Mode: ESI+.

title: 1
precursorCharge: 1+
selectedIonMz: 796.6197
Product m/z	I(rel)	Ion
737.5476	1000	C41H79NaO7P+
146.9823	575	C2H5NaO4P+
591.5734	530	C39H75O3+
613.5547	289	C39H74NaO3+
Interpretation: Ion formula probably C44H88NNaO7P+. RT 23.2 min.

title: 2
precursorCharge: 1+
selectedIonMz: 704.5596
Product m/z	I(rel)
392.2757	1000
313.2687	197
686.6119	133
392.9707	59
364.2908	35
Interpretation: Ion formula probably C39H79NO7P+. A better scan would help confirm this. RT 23.3 min.

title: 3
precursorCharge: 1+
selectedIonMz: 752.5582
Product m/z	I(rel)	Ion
164.0088	1000	C2H8NNaO4P+
120.9664	832
709.5162	631	C39H75NaO7P+
307.3006	375	C21H39O+
611.5386	289	C39H72NaO3+
589.5580	273	C39H73O3+
441.2392	264	C21H39NaO6P+
279.2691	257	C19H35O+
469.2704	172	C23H43NaO6P+
121.1014	160	C9H13+
135.1173	154	C10H15+
95.0855	143	C7H11+
250.2538	139	C17H32N+
145.9982	134	C2H6NNaO3P+
109.1015	119	C8H13+
264.2696	104	C18H34N+
176.9930	96	C3H7NaO5P+
97.1013	95	C7H13+
97.0648	92	C6H9O+
629.5499	79	C39H74NaO4+
445.2706	77	C21H43NaO6P+
149.1330	74	C11H17+
93.0698	57	C7H9+
111.1170	56	C8H15+
123.1171	53	C9H15+
417.2393	53	C19H39NaO6P+
107.0858	53	C8H11+
265.2531	49	C18H33O+
Interpretation: Probably PE O-36:2, C41H80NO7P, as [M+Na]+. This ion alone may not settle the call. RT 23.3 min.

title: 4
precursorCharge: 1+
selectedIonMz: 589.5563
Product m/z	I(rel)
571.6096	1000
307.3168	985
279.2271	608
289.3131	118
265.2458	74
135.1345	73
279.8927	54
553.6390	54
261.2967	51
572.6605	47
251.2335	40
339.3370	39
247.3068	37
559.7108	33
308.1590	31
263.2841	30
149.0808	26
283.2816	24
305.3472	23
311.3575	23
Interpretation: Composition C39H73O3+; not identified further. A better scan would help confirm this. Much of the strong signal is not assigned to this ion. RT 23.3 min.

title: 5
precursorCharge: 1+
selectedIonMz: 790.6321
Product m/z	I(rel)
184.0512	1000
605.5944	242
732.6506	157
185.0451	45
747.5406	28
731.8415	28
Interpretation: Ion formula probably C44H89NO8P+. RT 23.5 min.

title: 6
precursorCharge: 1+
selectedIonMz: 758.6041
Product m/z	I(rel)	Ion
617.6257	1000	C42H81O2+
365.3122	138
364.2945	108
366.2990	66
394.3648	61
740.6677	54
391.3209	40
393.3858	39
618.3841	39
395.3709	39
392.3235	34
390.3023	26
Interpretation: Ion formula probably C43H85NO7P+. A better scan would help confirm this. RT 23.5 min.

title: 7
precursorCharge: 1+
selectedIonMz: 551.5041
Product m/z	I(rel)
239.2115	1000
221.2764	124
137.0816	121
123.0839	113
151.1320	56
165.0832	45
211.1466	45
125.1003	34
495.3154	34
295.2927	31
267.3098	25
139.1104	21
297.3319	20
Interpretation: Composition C35H67O4+; not identified further. A better scan would help confirm this. RT 23.5 min.

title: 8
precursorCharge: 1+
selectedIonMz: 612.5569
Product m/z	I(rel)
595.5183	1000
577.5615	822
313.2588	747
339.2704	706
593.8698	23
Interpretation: Composition C37H74NO5+; not identified further. A better scan would help confirm this. RT 23.5 min.

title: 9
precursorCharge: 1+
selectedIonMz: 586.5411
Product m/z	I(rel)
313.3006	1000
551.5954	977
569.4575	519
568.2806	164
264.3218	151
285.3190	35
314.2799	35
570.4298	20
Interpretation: Ion formula probably C35H72NO5+. A better scan would help confirm this. Much of the strong signal is not assigned to this ion. RT 23.5 min.

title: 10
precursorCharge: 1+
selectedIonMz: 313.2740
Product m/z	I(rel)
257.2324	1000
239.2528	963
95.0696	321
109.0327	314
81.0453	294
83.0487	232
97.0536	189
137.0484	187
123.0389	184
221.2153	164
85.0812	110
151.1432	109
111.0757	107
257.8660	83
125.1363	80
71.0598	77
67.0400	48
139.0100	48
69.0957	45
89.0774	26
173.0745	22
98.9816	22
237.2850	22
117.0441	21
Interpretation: Composition C19H37O3+; not identified further. A better scan would help confirm this. Much of the strong signal is not assigned to this ion. RT 23.6 min.

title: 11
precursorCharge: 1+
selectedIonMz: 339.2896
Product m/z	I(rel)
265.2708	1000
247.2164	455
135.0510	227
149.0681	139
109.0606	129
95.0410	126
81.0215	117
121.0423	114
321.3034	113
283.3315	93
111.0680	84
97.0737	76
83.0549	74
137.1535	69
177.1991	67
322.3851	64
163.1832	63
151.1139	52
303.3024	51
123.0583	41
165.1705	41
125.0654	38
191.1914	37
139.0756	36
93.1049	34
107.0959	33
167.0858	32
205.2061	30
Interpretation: Composition C21H39O3+; not identified further. A better scan would help confirm this. Much of the strong signal is not assigned to this ion. RT 23.6 min.

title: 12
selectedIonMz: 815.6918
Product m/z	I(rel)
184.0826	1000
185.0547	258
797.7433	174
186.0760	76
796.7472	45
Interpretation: Ion formula probably C47H94N2O6P+. What was isolated is the M+2 isotope of that ion. RT 23.6 min.

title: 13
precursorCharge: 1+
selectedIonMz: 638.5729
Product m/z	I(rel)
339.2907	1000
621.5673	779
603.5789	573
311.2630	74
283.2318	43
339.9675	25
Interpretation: Ion formula probably C39H76NO5+. RT 23.6 min.

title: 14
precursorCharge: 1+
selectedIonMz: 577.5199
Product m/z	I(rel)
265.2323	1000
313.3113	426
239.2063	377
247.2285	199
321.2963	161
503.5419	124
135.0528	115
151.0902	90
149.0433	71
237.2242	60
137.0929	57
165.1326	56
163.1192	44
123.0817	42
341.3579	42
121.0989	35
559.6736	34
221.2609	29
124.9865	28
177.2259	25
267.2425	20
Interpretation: Ion formula probably C37H69O4+. Much of the strong signal is not assigned to this ion. RT 23.7 min.

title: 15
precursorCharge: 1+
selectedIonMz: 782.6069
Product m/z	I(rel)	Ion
392.2975	1000	C27H38NO+
391.3909	408
764.6411	134
392.9862	69
420.3459	63
641.5833	33
294.3295	22
Interpretation: Ion formula probably C45H85NO7P+. RT 23.8 min.

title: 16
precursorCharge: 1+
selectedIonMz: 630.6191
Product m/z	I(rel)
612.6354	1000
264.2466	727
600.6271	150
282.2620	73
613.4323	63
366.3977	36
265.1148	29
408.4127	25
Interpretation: Composition C42H80NO2+; not identified further. A better scan would help confirm this. Much of the strong signal is not assigned to this ion. RT 23.8 min.

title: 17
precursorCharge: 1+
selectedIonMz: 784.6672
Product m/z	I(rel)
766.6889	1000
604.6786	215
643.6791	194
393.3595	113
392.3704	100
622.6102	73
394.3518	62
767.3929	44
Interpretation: Ion formula probably C46H90NO8+. Much of the strong signal is not assigned to this ion. RT 23.9 min.

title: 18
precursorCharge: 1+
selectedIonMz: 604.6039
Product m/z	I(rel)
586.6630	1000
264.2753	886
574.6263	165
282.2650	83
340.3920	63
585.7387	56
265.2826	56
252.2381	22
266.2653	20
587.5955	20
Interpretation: Composition C40H78NO2+; not identified further. A better scan would help confirm this. Much of the strong signal is not assigned to this ion. RT 23.9 min.

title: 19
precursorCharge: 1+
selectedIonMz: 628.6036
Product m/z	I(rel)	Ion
610.5927	1000	C42H76NO+
262.2353	628
598.6380	153
264.2347	69
280.2411	59
262.8383	41
366.3811	32
467.4478	26
411.3791	25
611.5734	23
383.3404	21
Interpretation: A weak lead: Cer 42:3;O2, C42H79NO3, [M+H-H2O]+. A better scan would help confirm this. RT 23.9 min.

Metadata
Source: Homo sapiens
MS platform: LTQ Orbitrap Velos
Study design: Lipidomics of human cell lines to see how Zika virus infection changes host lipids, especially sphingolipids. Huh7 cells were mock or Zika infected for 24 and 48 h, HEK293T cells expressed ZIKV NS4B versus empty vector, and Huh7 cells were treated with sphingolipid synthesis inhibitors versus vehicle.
Sample: strain: HEK293T cell line; method: positive ion mode lipidomics, LC-MS/MS; material: cultured cells (lipid extract); genotype: ZIKV NS4B expression
Study: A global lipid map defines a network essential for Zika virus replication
